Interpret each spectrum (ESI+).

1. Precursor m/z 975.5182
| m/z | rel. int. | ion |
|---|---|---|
| 70.0655 | 78 | C4H8N+ |
| 72.0810 | 26 | C4H10N+ |
| 74.0602 | 5 | C3H8NO+ |
| 78.0115 | 5 |  |
| 84.0446 | 10 | C4H6NO+ |
| 84.0809 | 27 | C5H10N+ |
| 86.0966 | 100 | C5H12N+ |
| 87.0554 | 4 | C3H7N2O+ |
| 91.9312 | 6 |  |
| 102.0549 | 11 | C4H8NO2+ |
| 102.1186 | 4 |  |
| 110.0715 | 11 | C5H8N3+ |
| 120.0808 | 27 | C8H10N+ |
| 129.1023 | 26 |  |
| 136.0758 | 11 | C8H10NO+ |
| 157.0983 | 5 |  |
| 171.1122 | 7 | C8H15N2O2+ |
| 172.0704 | 7 |  |
| 181.0972 | 20 | C9H13N2O2+ |
| 183.1493 | 5 | C10H19N2O+ |
| 199.1084 | 9 | C9H15N2O3+ |
| 215.1387 | 11 | C10H19N2O3+ |
| 242.8583 | 5 |  |
| 275.2826 | 5 |  |
| 287.0988 | 9 |  |
| 294.1829 | 7 | C18H25NNaO+ |
| 824.4367 | 6 |  |
| 864.0104 | 5 |  |
ID: Likely formula C24H36N4O6 ([2M+Na]+, ion C48H72N8NaO12+). Another ion of the same compound would help confirm this. (p = 0.70). RT 225 s.

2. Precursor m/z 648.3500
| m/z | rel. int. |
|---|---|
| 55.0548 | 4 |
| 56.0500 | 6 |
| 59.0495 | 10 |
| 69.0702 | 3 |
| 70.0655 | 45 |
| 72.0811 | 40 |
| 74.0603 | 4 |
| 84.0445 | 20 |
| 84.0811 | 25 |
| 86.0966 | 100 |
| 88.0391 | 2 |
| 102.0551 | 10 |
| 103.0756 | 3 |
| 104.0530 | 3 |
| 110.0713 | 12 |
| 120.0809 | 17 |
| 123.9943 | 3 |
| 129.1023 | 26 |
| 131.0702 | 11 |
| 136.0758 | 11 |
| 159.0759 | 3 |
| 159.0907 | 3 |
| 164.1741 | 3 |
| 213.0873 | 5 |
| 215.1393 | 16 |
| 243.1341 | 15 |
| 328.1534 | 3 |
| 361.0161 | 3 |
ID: Fragments with one fitting formula: 136.0758 C8H10NO+, 131.0702 C6H11O3+, 120.0809 C8H10N+, 110.0713 C5H8N3+, 102.0551 C4H8NO2+, 86.0966 C5H12N+, 84.0811 C5H10N+, 84.0445 C4H6NO+, 72.0811 C4H10N+, 70.0655 C4H8N+, 59.0495 C3H7O+, 56.0500 C3H6N+. RT 241 s.

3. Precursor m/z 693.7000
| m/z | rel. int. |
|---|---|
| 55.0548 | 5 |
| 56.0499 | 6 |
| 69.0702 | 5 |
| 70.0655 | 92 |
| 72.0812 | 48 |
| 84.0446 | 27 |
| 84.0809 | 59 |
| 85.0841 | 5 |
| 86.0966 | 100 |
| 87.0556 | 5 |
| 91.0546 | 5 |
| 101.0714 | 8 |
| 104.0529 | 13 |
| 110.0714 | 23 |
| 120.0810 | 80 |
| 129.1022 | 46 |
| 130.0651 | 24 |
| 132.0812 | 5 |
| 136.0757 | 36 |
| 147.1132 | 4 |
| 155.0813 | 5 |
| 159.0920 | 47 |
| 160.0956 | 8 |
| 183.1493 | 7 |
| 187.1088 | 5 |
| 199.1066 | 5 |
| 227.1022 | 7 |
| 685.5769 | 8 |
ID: Fragments with one fitting formula: 159.0920 C10H11N2+, 136.0757 C8H10NO+, 132.0812 C9H10N+, 130.0651 C9H8N+, 120.0810 C8H10N+, 110.0714 C5H8N3+, 101.0714 C4H9N2O+, 86.0966 C5H12N+, 84.0809 C5H10N+, 84.0446 C4H6NO+, 72.0812 C4H10N+, 70.0655 C4H8N+, 56.0499 C3H6N+, 55.0548 C4H7+. Ranked ion formulas (unconfirmed): C48H89N2+ (score 0.12, explains 58%). RT 247 s.

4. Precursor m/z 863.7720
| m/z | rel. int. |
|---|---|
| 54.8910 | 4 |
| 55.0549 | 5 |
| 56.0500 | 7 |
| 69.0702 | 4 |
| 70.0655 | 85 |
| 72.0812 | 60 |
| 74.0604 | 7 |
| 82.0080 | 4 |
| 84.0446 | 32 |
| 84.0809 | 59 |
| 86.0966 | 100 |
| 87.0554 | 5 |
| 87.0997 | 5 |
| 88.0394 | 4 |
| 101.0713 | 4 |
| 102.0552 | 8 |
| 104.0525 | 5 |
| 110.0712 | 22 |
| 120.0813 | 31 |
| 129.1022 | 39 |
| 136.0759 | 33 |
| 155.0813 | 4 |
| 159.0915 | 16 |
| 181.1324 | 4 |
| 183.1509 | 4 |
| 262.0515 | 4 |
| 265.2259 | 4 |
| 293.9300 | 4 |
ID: Fragments with one fitting formula: 159.0915 C10H11N2+, 136.0759 C8H10NO+, 120.0813 C8H10N+, 110.0712 C5H8N3+, 102.0552 C4H8NO2+, 86.0966 C5H12N+, 84.0809 C5H10N+, 84.0446 C4H6NO+, 74.0604 C3H8NO+, 72.0812 C4H10N+, 70.0655 C4H8N+, 56.0500 C3H6N+. RT 254 s.

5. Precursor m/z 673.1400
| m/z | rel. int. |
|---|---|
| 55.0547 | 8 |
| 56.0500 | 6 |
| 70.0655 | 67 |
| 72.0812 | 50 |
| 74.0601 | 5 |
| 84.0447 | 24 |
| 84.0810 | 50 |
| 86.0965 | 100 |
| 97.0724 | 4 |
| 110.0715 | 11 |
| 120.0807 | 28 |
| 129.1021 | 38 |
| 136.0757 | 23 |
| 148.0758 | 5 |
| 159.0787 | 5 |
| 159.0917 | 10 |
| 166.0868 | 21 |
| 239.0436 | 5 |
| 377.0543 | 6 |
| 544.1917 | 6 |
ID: Fragments with one fitting formula: 166.0868 C9H12NO2+, 159.0917 C10H11N2+, 136.0757 C8H10NO+, 120.0807 C8H10N+, 110.0715 C5H8N3+, 86.0965 C5H12N+, 84.0810 C5H10N+, 84.0447 C4H6NO+, 74.0601 C3H8NO+, 72.0812 C4H10N+, 70.0655 C4H8N+, 56.0500 C3H6N+, 55.0547 C4H7+. RT 256 s.

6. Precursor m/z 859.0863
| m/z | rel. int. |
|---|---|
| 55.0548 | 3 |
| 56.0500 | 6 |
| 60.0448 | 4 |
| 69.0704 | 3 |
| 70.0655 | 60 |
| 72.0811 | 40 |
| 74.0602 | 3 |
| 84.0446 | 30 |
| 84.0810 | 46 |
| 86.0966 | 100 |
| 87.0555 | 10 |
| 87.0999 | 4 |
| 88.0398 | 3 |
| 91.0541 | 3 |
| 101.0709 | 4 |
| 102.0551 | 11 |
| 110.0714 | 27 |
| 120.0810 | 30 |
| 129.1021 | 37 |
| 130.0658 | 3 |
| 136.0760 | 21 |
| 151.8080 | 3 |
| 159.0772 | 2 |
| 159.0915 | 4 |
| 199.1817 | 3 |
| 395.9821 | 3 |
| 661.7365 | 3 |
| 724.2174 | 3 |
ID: Fragments with one fitting formula: 136.0760 C8H10NO+, 120.0810 C8H10N+, 110.0714 C5H8N3+, 102.0551 C4H8NO2+, 87.0555 C3H7N2O+, 86.0966 C5H12N+, 84.0810 C5H10N+, 84.0446 C4H6NO+, 72.0811 C4H10N+, 70.0655 C4H8N+, 56.0500 C3H6N+. RT 263 s.

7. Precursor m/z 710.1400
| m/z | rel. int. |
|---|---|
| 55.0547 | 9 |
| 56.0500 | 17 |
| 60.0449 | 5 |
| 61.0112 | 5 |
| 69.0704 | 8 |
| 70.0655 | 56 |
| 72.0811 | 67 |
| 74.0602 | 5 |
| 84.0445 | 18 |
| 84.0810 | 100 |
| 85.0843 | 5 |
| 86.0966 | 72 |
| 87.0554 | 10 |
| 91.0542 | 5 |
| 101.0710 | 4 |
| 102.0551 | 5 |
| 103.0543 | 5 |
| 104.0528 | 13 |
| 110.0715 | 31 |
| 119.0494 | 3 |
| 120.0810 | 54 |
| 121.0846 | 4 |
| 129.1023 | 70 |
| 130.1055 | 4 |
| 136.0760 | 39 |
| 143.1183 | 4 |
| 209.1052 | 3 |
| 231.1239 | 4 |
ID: Fragments with one fitting formula: 136.0760 C8H10NO+, 120.0810 C8H10N+, 110.0715 C5H8N3+, 102.0551 C4H8NO2+, 87.0554 C3H7N2O+, 86.0966 C5H12N+, 84.0810 C5H10N+, 84.0445 C4H6NO+, 72.0811 C4H10N+, 70.0655 C4H8N+, 69.0704 C5H9+, 60.0449 C2H6NO+, 56.0500 C3H6N+, 55.0547 C4H7+. Ranked ion formulas (unconfirmed): C18H36N3O24S+ (score 0.08, explains 98%). RT 274 s.

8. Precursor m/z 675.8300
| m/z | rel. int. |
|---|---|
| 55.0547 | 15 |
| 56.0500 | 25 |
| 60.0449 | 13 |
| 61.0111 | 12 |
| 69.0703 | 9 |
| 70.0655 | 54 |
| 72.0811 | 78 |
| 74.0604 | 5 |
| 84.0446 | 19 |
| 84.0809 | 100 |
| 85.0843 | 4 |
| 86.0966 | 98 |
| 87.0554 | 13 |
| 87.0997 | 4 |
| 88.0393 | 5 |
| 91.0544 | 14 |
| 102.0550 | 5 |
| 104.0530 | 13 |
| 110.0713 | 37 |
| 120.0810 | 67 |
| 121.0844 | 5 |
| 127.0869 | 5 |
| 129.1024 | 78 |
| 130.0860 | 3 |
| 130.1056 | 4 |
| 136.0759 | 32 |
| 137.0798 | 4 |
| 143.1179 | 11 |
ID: Fragments with one fitting formula: 143.1179 C7H15N2O+, 136.0759 C8H10NO+, 127.0869 C6H11N2O+, 120.0810 C8H10N+, 110.0713 C5H8N3+, 91.0544 C7H7+, 88.0393 C3H6NO2+, 87.0554 C3H7N2O+, 86.0966 C5H12N+, 84.0809 C5H10N+, 84.0446 C4H6NO+, 74.0604 C3H8NO+, 72.0811 C4H10N+, 70.0655 C4H8N+, 69.0703 C5H9+, 60.0449 C2H6NO+, 56.0500 C3H6N+, 55.0547 C4H7+. RT 276 s.

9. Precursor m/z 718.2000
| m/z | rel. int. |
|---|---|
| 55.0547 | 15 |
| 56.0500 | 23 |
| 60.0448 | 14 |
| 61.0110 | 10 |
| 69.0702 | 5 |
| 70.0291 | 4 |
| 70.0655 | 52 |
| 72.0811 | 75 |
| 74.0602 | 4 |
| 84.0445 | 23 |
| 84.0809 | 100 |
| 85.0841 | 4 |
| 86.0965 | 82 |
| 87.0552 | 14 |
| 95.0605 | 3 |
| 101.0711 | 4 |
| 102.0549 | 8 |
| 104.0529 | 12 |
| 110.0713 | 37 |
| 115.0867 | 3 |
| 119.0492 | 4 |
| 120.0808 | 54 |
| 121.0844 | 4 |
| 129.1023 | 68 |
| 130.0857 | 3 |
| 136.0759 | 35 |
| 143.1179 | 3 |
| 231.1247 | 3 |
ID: Fragments with one fitting formula: 136.0759 C8H10NO+, 120.0808 C8H10N+, 110.0713 C5H8N3+, 102.0549 C4H8NO2+, 87.0552 C3H7N2O+, 86.0965 C5H12N+, 84.0809 C5H10N+, 84.0445 C4H6NO+, 72.0811 C4H10N+, 70.0655 C4H8N+, 60.0448 C2H6NO+, 56.0500 C3H6N+, 55.0547 C4H7+. RT 277 s.

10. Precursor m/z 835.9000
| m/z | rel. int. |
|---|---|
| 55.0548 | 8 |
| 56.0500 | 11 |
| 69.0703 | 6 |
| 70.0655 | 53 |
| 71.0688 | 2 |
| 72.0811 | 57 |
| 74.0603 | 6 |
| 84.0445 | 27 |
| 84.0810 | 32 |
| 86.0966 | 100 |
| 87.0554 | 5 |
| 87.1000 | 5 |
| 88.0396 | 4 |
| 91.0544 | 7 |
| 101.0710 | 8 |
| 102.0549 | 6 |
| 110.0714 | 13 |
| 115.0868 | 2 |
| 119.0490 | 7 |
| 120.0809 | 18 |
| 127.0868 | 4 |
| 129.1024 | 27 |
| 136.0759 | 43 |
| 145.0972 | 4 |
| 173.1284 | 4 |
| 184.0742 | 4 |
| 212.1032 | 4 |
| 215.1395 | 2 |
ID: Fragments with one fitting formula: 136.0759 C8H10NO+, 120.0809 C8H10N+, 110.0714 C5H8N3+, 102.0549 C4H8NO2+, 101.0710 C4H9N2O+, 91.0544 C7H7+, 87.0554 C3H7N2O+, 86.0966 C5H12N+, 84.0810 C5H10N+, 84.0445 C4H6NO+, 74.0603 C3H8NO+, 72.0811 C4H10N+, 70.0655 C4H8N+, 69.0703 C5H9+, 56.0500 C3H6N+, 55.0548 C4H7+. RT 280 s.

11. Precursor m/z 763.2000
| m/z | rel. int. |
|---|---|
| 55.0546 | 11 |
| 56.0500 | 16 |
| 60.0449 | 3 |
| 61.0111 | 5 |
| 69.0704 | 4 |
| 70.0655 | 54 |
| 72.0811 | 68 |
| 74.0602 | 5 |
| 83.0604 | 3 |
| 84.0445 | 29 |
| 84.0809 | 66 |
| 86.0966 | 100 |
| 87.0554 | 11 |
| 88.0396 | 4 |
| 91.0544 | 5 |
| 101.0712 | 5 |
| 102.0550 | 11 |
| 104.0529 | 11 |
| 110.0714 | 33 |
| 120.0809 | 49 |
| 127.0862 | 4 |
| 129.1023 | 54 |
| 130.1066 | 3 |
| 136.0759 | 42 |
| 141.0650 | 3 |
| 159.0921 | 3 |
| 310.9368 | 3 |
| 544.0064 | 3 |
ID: Fragments with one fitting formula: 136.0759 C8H10NO+, 120.0809 C8H10N+, 110.0714 C5H8N3+, 102.0550 C4H8NO2+, 101.0712 C4H9N2O+, 87.0554 C3H7N2O+, 86.0966 C5H12N+, 84.0809 C5H10N+, 84.0445 C4H6NO+, 74.0602 C3H8NO+, 72.0811 C4H10N+, 70.0655 C4H8N+, 56.0500 C3H6N+, 55.0546 C4H7+. RT 281 s.

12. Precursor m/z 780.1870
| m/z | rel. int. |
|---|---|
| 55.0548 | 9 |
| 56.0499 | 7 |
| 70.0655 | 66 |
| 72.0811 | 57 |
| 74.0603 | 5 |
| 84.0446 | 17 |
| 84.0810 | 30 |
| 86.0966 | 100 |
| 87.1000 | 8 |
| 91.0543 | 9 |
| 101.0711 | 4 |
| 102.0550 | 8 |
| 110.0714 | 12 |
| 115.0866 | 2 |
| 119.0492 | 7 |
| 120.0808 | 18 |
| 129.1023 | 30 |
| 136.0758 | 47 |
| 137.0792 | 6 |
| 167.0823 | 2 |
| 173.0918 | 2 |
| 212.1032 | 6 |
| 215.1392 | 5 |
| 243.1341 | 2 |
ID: Fragments with one fitting formula: 136.0758 C8H10NO+, 120.0808 C8H10N+, 110.0714 C5H8N3+, 102.0550 C4H8NO2+, 91.0543 C7H7+, 86.0966 C5H12N+, 84.0810 C5H10N+, 84.0446 C4H6NO+, 74.0603 C3H8NO+, 72.0811 C4H10N+, 70.0655 C4H8N+, 56.0499 C3H6N+, 55.0548 C4H7+. RT 286 s.

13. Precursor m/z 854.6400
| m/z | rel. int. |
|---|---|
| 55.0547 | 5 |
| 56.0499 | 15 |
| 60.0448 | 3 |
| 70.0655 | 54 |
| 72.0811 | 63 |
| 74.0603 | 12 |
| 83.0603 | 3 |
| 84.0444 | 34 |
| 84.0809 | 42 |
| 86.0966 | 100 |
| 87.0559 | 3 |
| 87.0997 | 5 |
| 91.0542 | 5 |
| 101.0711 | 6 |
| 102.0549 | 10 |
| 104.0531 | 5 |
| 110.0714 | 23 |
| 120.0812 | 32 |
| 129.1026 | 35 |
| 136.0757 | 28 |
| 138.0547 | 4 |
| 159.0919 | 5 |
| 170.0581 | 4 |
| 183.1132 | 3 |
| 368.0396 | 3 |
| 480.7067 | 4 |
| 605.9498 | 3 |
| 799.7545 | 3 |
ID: Fragments with one fitting formula: 136.0757 C8H10NO+, 120.0812 C8H10N+, 110.0714 C5H8N3+, 102.0549 C4H8NO2+, 101.0711 C4H9N2O+, 86.0966 C5H12N+, 84.0809 C5H10N+, 84.0444 C4H6NO+, 74.0603 C3H8NO+, 72.0811 C4H10N+, 70.0655 C4H8N+, 56.0499 C3H6N+. RT 287 s.

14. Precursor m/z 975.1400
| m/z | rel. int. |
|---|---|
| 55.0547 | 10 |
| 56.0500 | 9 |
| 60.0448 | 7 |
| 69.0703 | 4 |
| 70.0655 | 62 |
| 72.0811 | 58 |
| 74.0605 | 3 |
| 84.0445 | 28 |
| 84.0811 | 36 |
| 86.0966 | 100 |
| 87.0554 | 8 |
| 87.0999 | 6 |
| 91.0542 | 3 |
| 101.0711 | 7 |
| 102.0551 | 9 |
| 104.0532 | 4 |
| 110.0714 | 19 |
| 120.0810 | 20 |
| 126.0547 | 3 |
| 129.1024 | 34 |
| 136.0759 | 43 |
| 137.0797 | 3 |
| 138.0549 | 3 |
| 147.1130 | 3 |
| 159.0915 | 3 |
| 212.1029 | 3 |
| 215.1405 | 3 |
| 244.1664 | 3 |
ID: Fragments with one fitting formula: 136.0759 C8H10NO+, 120.0810 C8H10N+, 110.0714 C5H8N3+, 102.0551 C4H8NO2+, 101.0711 C4H9N2O+, 87.0554 C3H7N2O+, 86.0966 C5H12N+, 84.0811 C5H10N+, 84.0445 C4H6NO+, 72.0811 C4H10N+, 70.0655 C4H8N+, 60.0448 C2H6NO+, 56.0500 C3H6N+, 55.0547 C4H7+. RT 291 s.

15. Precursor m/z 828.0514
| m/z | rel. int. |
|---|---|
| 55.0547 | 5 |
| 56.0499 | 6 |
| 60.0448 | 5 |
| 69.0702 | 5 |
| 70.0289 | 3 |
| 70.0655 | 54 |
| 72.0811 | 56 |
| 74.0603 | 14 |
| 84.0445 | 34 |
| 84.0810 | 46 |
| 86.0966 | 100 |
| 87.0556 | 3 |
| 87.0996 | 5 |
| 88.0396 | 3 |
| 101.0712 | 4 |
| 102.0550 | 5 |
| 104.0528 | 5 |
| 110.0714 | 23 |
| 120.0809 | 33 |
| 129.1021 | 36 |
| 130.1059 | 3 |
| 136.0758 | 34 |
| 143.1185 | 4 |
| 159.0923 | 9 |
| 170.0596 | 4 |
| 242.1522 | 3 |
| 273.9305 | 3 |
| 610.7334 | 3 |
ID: Fragments with one fitting formula: 159.0923 C10H11N2+, 136.0758 C8H10NO+, 120.0809 C8H10N+, 110.0714 C5H8N3+, 102.0550 C4H8NO2+, 86.0966 C5H12N+, 84.0810 C5H10N+, 84.0445 C4H6NO+, 74.0603 C3H8NO+, 72.0811 C4H10N+, 70.0655 C4H8N+, 69.0702 C5H9+, 56.0499 C3H6N+, 55.0547 C4H7+. RT 294 s.

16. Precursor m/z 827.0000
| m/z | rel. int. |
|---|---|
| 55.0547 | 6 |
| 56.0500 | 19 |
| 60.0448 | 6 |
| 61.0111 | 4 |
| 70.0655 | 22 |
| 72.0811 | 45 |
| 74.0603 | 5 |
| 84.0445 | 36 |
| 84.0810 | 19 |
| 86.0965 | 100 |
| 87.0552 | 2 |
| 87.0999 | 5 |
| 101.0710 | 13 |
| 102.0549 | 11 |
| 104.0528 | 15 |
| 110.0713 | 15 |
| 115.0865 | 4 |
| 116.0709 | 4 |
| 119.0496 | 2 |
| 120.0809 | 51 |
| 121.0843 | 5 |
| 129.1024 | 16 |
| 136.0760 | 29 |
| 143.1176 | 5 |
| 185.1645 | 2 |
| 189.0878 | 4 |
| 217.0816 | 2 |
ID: Fragments with one fitting formula: 136.0760 C8H10NO+, 120.0809 C8H10N+, 110.0713 C5H8N3+, 102.0549 C4H8NO2+, 101.0710 C4H9N2O+, 86.0965 C5H12N+, 84.0810 C5H10N+, 84.0445 C4H6NO+, 74.0603 C3H8NO+, 72.0811 C4H10N+, 70.0655 C4H8N+, 60.0448 C2H6NO+, 56.0500 C3H6N+, 55.0547 C4H7+. RT 308 s.

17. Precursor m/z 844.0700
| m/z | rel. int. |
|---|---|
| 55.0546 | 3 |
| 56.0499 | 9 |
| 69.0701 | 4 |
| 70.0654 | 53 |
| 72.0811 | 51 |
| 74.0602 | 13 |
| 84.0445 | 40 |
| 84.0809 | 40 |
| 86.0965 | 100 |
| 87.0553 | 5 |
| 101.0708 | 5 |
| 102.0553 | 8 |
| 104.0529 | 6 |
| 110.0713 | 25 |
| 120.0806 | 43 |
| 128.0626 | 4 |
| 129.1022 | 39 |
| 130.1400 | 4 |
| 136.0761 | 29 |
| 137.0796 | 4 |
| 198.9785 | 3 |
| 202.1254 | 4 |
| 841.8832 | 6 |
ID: Fragments with one fitting formula: 136.0761 C8H10NO+, 120.0806 C8H10N+, 110.0713 C5H8N3+, 102.0553 C4H8NO2+, 101.0708 C4H9N2O+, 86.0965 C5H12N+, 84.0809 C5H10N+, 84.0445 C4H6NO+, 74.0602 C3H8NO+, 72.0811 C4H10N+, 70.0654 C4H8N+, 56.0499 C3H6N+. RT 310 s.

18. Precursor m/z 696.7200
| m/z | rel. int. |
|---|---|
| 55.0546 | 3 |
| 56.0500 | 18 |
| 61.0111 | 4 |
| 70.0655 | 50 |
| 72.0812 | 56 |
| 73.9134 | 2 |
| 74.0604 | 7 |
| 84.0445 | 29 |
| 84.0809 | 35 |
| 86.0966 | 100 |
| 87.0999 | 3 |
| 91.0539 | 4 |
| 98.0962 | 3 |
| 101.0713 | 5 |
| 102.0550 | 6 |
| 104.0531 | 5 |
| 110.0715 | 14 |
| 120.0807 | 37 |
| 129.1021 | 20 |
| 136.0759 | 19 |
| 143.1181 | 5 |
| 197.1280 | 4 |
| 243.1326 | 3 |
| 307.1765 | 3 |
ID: Fragments with one fitting formula: 143.1181 C7H15N2O+, 136.0759 C8H10NO+, 120.0807 C8H10N+, 110.0715 C5H8N3+, 102.0550 C4H8NO2+, 86.0966 C5H12N+, 84.0809 C5H10N+, 84.0445 C4H6NO+, 74.0604 C3H8NO+, 72.0812 C4H10N+, 70.0655 C4H8N+, 56.0500 C3H6N+. Ranked ion formulas (unconfirmed): C45H94NO3+ (score 0.20, explains 76%). RT 310 s.

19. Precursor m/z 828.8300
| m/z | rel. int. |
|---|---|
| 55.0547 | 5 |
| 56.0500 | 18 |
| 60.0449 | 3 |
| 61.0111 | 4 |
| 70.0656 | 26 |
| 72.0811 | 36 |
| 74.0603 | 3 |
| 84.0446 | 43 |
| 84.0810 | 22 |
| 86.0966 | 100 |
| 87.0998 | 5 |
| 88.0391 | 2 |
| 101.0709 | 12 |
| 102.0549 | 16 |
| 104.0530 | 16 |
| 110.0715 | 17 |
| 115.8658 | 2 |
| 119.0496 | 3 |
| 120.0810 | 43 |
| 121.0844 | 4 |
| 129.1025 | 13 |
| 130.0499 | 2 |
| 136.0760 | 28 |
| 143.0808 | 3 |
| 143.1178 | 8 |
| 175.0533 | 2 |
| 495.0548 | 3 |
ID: Fragments with one fitting formula: 143.1178 C7H15N2O+, 136.0760 C8H10NO+, 120.0810 C8H10N+, 110.0715 C5H8N3+, 102.0549 C4H8NO2+, 101.0709 C4H9N2O+, 86.0966 C5H12N+, 84.0810 C5H10N+, 84.0446 C4H6NO+, 72.0811 C4H10N+, 70.0656 C4H8N+, 56.0500 C3H6N+. RT 334 s.

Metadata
Organism: Mus musculus
Acquired on: Q Exactive
Sample: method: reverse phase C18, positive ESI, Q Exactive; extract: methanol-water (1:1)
Dataset: ABX 3D Mouse Plates 1-16
